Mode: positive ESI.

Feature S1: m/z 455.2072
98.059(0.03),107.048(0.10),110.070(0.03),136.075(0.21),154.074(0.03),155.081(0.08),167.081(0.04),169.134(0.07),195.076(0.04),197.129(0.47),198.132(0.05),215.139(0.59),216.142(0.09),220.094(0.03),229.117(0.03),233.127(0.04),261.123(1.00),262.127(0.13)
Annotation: C20H31N4O8+; most likely C20H30N4O8 as [M+H]+. No structure assigned. Confidence 0.88. It comes off at 136 s.
Ranked candidates for C20H30N4O8 [M+H]+: 0.13 CC(C)C(NC(=O)C1CCCN1C(=O)C(CCC(=O)O)NC(=O)C1CCC(=O)N1)C(=O)O (in silico); 0.87 something else
Peaks: 107.048 = C7H7O+; 136.075 = C8H10NO+; 155.081 = C7H11N2O2+; 167.081 = C8H11N2O2+; 169.134 = C9H17N2O+; 195.076 = C9H11N2O3+; 197.129 = C10H17N2O2+; 215.139 = C10H19N2O3+; 233.127 = C13H17N2O2+

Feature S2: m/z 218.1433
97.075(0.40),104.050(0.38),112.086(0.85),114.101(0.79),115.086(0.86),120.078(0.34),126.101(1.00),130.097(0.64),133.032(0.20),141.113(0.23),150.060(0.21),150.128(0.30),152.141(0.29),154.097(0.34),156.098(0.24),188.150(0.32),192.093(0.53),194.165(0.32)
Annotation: Fragments with one fitting formula: 150.128 C10H16N+. It comes off at 272 s.

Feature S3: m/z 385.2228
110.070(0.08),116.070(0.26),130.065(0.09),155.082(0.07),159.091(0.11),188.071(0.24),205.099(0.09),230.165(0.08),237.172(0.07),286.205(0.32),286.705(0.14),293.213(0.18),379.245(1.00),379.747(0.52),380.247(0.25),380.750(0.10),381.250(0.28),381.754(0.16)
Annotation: Fragments with one fitting formula: 116.070 C5H10NO2+. It comes off at 275 s.

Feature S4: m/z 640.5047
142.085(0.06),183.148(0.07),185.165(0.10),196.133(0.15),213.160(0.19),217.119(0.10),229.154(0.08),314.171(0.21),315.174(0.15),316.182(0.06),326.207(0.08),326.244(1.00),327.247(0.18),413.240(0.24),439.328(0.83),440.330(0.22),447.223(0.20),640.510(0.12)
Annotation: C33H66N7O5+; most likely C33H65N7O5 as [M+H]+. No structure assigned. A better scan would help confirm this. Confidence 0.77. It comes off at 296 s.
Peaks: 142.085 = C7H12NO2+; 183.148 = C10H19N2O+; 185.165 = C10H21N2O+; 196.133 = C11H18NO2+; 213.160 = C11H21N2O2+; 229.154 = C11H21N2O3+; 439.328 = C23H43N4O4+; 640.510 = C33H66N7O5+ (precursor)

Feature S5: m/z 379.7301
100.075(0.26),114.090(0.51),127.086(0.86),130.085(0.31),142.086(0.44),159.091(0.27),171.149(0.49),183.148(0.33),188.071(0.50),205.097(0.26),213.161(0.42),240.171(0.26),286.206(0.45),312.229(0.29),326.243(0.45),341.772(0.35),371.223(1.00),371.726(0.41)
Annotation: Unassigned. It comes off at 316 s.

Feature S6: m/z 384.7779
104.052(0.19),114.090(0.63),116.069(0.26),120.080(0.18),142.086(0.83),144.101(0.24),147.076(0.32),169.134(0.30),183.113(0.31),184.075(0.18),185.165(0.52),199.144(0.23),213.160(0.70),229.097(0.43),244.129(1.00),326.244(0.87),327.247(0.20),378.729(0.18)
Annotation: Fragments with one fitting formula: 116.069 C5H10NO2+. It comes off at 332 s.

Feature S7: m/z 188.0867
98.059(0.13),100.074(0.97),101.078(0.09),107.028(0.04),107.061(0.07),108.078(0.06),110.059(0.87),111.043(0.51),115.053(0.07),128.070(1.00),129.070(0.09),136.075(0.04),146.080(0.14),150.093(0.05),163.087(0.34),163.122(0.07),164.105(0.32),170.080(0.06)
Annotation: Not annotated. It comes off at 342 s.

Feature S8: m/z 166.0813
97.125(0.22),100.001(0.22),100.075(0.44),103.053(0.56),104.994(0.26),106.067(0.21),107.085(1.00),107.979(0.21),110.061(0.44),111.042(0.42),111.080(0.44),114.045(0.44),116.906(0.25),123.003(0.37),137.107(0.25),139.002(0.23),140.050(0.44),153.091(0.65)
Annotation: Not annotated. It comes off at 349 s.

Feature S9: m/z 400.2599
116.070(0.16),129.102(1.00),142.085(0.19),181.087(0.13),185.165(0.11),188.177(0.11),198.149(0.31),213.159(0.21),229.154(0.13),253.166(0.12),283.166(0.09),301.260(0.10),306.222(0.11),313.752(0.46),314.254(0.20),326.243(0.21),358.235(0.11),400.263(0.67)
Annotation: Fragments with one fitting formula: 116.070 C5H10NO2+. It comes off at 358 s.

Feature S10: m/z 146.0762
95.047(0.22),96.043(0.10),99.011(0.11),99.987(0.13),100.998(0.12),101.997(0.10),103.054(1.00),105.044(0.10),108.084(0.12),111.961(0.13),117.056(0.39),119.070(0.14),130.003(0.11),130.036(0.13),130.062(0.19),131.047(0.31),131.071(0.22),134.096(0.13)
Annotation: Not annotated. It comes off at 363 s.

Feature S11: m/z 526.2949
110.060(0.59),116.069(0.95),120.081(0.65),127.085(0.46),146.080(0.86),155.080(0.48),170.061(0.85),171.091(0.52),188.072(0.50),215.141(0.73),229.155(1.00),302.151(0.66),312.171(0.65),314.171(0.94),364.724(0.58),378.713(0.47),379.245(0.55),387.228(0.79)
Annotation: Fragments with one fitting formula: 146.080 C6H12NO3+, 116.069 C5H10NO2+. It comes off at 377 s.

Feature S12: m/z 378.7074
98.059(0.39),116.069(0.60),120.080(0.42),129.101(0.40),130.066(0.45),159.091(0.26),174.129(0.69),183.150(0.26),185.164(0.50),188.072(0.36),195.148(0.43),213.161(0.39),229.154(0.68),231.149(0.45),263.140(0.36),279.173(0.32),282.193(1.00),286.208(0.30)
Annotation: Fragments with one fitting formula: 116.069 C5H10NO2+. It comes off at 382 s.

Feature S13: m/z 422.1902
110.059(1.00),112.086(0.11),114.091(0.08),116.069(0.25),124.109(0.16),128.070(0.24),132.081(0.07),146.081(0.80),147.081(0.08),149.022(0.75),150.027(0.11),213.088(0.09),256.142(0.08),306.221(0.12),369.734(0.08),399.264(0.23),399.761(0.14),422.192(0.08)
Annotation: Fragments with one fitting formula: 116.069 C5H10NO2+. Tentative formulas, best first: C20H28N3O7+ (score 0.11, explains 83%). It comes off at 387 s.

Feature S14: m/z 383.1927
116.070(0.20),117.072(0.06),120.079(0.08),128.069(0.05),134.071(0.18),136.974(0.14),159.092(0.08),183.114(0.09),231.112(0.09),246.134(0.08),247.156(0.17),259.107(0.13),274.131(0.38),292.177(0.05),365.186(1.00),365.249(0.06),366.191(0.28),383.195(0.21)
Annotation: C22H27N2O4+; most likely C22H26N2O4 as [M+H]+. No structure assigned. Confidence 0.82. It comes off at 390 s.
Peaks: 116.070 = C5H10NO2+; 120.079 = C8H10N+; 128.069 = C6H10NO2+; 159.092 = C10H11N2+; 183.114 = C14H15+; 231.112 = C13H15N2O2+; 259.107 = C14H15N2O3+; 365.186 = C22H25N2O3+ (loss of H2O); 383.195 = C22H27N2O4+ (precursor)

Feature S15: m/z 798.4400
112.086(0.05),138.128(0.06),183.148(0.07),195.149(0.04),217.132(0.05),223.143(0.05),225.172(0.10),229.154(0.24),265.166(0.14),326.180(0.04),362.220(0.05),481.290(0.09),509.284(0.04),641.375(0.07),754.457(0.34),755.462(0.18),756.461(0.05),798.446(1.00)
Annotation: Precursor loses CO2 to 754.457. Fragments with one fitting formula: 138.128 C9H16N+. It comes off at 400 s.

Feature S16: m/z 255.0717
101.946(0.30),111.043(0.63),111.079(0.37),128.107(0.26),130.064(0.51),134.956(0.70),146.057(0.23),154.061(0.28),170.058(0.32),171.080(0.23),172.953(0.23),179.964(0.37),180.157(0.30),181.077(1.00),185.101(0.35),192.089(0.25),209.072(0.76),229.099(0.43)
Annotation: Ion formula probably C14H11N2O3+. A better scan would help confirm this. It comes off at 416 s.

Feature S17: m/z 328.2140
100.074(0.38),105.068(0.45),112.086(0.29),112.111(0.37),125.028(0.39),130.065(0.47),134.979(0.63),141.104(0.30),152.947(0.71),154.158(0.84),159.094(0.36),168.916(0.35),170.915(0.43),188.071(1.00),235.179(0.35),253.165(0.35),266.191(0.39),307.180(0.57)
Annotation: Fragments with one fitting formula: 154.158 C10H20N+, 112.111 C7H14N+. It comes off at 433 s.

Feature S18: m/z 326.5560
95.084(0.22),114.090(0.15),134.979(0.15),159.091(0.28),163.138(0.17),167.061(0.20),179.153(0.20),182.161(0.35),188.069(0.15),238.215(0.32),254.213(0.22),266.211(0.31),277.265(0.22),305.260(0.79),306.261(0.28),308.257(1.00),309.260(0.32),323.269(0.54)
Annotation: Unknown. It comes off at 452 s.

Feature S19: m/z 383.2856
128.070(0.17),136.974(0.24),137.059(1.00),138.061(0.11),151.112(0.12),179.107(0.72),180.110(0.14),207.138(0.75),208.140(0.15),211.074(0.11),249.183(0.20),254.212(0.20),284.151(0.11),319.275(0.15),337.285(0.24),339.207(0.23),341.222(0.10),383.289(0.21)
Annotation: Tentative formulas, best first: C21H39N2O4+ (score 0.10, explains 72%). It comes off at 458 s.

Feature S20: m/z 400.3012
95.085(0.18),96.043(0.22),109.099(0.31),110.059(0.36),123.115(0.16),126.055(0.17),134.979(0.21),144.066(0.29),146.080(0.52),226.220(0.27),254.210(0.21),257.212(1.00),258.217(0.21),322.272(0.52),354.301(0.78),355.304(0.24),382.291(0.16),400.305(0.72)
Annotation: Ion formula probably C22H42NO5+. Confidence 0.84. It comes off at 508 s.
Peaks: 95.085 = C7H11+; 96.043 = C5H6NO+; 109.099 = C8H13+; 110.059 = C6H8NO+; 123.115 = C9H15+; 126.055 = C6H8NO2+; 144.066 = C6H10NO3+; 146.080 = C6H12NO3+; 254.210 = C15H28NO2+; 257.212 = C15H29O3+; 322.272 = C20H36NO2+ (loss of C2H6O3); 354.301 = C21H40NO3+ (loss of CH2O2); 382.291 = C22H40NO4+ (loss of H2O); 400.305 = C22H42NO5+ (precursor)

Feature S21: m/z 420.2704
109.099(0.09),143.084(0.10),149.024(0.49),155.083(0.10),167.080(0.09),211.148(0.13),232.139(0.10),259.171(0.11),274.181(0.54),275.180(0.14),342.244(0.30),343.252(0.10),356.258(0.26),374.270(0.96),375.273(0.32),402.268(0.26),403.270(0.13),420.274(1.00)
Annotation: Ion formula probably C24H38NO5+. Confidence 0.56. It comes off at 516 s.
Peaks: 109.099 = C8H13+; 143.084 = C11H11+; 149.024 = C8H5O3+; 155.083 = C12H11+; 211.148 = C16H19+; 274.181 = C17H24NO2+; 275.180 = C21H23+; 342.244 = C22H32NO2+ (loss of C2H6O3); 356.258 = C23H34NO2+ (loss of CH2O2 + H2O); 374.270 = C23H36NO3+ (loss of CH2O2); 420.274 = C24H38NO5+ (precursor)

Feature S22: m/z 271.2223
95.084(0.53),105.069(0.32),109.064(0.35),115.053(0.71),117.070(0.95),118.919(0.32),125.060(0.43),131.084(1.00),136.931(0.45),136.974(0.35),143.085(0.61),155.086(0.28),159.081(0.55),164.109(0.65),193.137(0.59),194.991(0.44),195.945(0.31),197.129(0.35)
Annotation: No confident match or formula. It comes off at 538 s.

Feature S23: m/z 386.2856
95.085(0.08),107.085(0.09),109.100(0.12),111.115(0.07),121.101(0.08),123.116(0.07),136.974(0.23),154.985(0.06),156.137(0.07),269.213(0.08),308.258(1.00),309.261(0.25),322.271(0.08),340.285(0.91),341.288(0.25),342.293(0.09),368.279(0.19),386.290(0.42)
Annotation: C21H40NO5+; most likely C21H39NO5 as [M+H]+. No structure assigned. Confidence 0.85. It comes off at 553 s.
Peaks: 95.085 = C7H11+; 107.085 = C8H11+; 109.100 = C8H13+; 111.115 = C8H15+; 121.101 = C9H13+; 123.116 = C9H15+; 156.137 = C9H18NO+; 308.258 = C19H34NO2+ (loss of C2H6O3); 322.271 = C20H36NO2+ (loss of CH2O2 + H2O); 340.285 = C20H38NO3+ (loss of CH2O2); 368.279 = C21H38NO4+ (loss of H2O); 386.290 = C21H40NO5+ (precursor)

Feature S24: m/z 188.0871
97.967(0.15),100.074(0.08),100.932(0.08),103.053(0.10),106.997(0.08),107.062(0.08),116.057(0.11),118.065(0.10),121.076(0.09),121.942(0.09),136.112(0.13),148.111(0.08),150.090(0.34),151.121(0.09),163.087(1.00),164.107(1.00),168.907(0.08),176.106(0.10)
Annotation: Not annotated. It comes off at 562 s.

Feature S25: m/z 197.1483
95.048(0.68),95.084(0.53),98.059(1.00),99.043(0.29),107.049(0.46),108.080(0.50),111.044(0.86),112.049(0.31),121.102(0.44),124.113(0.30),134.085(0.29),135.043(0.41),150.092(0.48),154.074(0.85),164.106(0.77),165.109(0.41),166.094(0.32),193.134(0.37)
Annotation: Unknown. It comes off at 589 s.

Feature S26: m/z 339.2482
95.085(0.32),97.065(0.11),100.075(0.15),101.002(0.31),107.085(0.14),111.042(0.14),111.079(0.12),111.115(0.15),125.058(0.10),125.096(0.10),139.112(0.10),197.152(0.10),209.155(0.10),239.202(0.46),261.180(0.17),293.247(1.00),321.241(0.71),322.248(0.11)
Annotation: Ion formula probably C20H35O4+. Confidence 0.79. It comes off at 607 s.
Peaks: 95.085 = C7H11+; 97.065 = C6H9O+; 107.085 = C8H11+; 111.042 = C6H7O2+; 111.079 = C7H11O+; 111.115 = C8H15+; 125.058 = C7H9O2+; 125.096 = C8H13O+; 139.112 = C9H15O+; 197.152 = C12H21O2+; 293.247 = C19H33O2+ (loss of CH2O2); 321.241 = C20H33O3+ (loss of H2O)

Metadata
Organism or sample type: Photorhabdus or Xenorhabdus
MS platform: impact
Preparation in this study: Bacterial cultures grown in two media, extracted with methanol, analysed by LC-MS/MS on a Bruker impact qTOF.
Method: Bruker impact qTOF LC-MS/MS
Extract: methanol
Material: bacterial culture extract
Study: PhotoXeno Thai screen
MassIVE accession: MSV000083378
